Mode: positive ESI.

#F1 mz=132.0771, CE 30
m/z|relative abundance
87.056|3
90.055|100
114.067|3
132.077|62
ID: [M+H]+ of C4H9N3O2, probably Creatine, CN(CC(=O)O)C(=N)N. Class: Carboxylic acids and derivatives. tR 8.2 min.
Peak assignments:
  90.055 = C3H8NO2+ (CH2N2 lost)
  132.077 = precursor
Possible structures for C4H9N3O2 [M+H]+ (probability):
  Creatine, CN(CC(=O)O)C(=N)N (0.86)
  other (0.14)

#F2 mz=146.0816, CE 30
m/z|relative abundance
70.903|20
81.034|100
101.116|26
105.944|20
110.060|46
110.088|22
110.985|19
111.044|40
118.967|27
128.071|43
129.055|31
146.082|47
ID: Likely formula C6H11NO3 ([M+H]+, ion C6H12NO3+). tR 8.2 min.
Peak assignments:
  81.034 = C5H5O+ (CH7NO2 lost)
  110.060 = C6H8NO+ (2 H2O lost)
  111.044 = C6H7O2+ (H2O + NH3 lost)
  128.071 = C6H10NO2+ (H2O lost)
  129.055 = C6H9O3+ (NH3 lost)
  146.082 = precursor

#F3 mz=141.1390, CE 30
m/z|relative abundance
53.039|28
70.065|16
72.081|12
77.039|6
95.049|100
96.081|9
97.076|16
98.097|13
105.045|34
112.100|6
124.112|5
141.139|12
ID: Likely formula C8H16N2 ([M+H]+, ion C8H17N2+). Much of the strong signal is not assigned to this ion. The spectrum may be mixed. tR 8.2 min.

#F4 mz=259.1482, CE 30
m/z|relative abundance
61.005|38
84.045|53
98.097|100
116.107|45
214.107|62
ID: Ion formula probably C12H23N2O2S+. tR 8.2 min.
Peak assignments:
  84.045 = C4H6NO+ (C8H17NOS lost)
  98.097 = C6H12N+ (C6H11NO2S lost)
  116.107 = C6H14NO+ (C6H9NOS lost)

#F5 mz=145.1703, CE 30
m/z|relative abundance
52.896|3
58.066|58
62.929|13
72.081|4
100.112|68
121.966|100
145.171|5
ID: Likely formula C8H20N2 ([M+H]+, ion C8H21N2+). tR 8.2 min.
Peak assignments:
  58.066 = C3H8N+ (C5H13N lost)
  72.081 = C4H10N+ (C4H11N lost)
  100.112 = C6H14N+ (C2H7N lost)
  145.171 = precursor
Possible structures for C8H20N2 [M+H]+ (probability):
  1-N,1-N,3-N,3-N-tetramethylbutane-1,3-diamine, CC(CCN(C)C)N(C)C (0.12)
  1-N,3-N-diethylbutane-1,3-diamine, CCNCCC(C)NCC (0.03)
  other (0.85)

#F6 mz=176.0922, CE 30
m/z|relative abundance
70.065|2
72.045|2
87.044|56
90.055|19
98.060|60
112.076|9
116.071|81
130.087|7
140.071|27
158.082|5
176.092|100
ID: [M+H]+ of C7H13NO4, probably Spermidic acid, O=C(O)CCCNCCC(=O)O. tR 8.2 min.
Peak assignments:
  87.044 = C4H7O2+ (piece *CCCC(=O)O)
  90.055 = C3H8NO2+ (C4H6O2 lost)
  98.060 = C5H8NO+ (C2H6O3 lost)
  112.076 = C6H10NO+ (CH2O2 + H2O lost)
  116.071 = C5H10NO2+ (C2H4O2 lost)
  130.087 = C6H12NO2+ (CH2O2 lost)
  140.071 = C7H10NO2+ (2 H2O lost)
  158.082 = C7H12NO3+ (H2O lost)
  176.092 = precursor
Possible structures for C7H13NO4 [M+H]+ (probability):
  Spermidic acid, O=C(O)CCCNCCC(=O)O (0.71)
  other (0.29)

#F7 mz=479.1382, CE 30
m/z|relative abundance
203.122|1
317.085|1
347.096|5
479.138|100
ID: Likely formula C17H28O14 ([M+Na]+, ion C17H28NaO14+). tR 8.3 min.
Peak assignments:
  317.085 = C11H18NaO9+ (C6H10O5 lost)
  347.096 = C12H20NaO10+ (C5H8O4 lost)
  479.138 = precursor

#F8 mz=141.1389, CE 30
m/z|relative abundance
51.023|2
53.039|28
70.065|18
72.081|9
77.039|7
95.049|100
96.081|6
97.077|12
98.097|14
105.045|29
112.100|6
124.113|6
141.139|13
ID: Likely formula C8H16N2 ([M+H]+, ion C8H17N2+). Much of the strong signal is not assigned to this ion. The spectrum may be mixed. tR 8.3 min.

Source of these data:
Source: Homo sapiens
Mass spectrometer: Thermo Q Exactive Plus Orbitrap
Time: time point 10
Method: HILIC, positive mode
Material: jejunum lumen supernatant
Run details: factor: Time point 10
Data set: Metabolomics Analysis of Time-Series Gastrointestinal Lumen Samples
